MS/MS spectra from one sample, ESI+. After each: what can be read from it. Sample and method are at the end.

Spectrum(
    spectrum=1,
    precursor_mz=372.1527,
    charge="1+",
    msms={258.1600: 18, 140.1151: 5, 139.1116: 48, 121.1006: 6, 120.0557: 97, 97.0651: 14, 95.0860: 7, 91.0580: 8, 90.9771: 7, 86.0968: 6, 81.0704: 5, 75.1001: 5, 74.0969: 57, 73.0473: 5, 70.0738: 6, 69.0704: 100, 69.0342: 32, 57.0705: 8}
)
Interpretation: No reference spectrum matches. Ranked ion formulas (unconfirmed): C17H23N3NaO5+ (65% of fragment height). By mass alone: 139.1116 C9H15O+, 120.0557 C6H6N3+, 97.0651 C6H9O+, 95.0860 C7H11+, 86.0968 C5H12N+, 81.0704 C6H9+, 74.0969 C4H12N+, 69.0704 C5H9+. Eluted at 514 s.

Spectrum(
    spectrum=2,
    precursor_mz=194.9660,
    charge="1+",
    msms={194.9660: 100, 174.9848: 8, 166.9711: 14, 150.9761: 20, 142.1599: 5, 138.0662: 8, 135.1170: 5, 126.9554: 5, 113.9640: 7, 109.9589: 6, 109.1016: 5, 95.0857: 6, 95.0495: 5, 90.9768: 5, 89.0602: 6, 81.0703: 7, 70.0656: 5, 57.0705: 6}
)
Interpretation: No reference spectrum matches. No formula scored well. Mass differences fit CO to 166.9711, CO2 to 150.9761. Eluted at 513 s.

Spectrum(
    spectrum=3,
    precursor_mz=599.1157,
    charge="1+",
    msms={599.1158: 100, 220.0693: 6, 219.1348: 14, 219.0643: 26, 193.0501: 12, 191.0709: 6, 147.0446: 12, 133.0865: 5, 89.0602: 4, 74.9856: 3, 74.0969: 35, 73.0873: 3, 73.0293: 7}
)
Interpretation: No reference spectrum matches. No formula scored well. By mass alone: 89.0602 C4H9O2+, 74.0969 C4H12N+. Eluted at 510 s.

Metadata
Source given for the study: environmental samples
Instrument: Q Exactive HF
Preparation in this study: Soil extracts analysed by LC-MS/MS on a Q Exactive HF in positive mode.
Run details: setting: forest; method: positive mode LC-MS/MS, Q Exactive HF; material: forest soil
Dataset: Tuebingen Forest Soil Meta-Metabolome
Keywords: Soil, Meta-Metabolome
Repository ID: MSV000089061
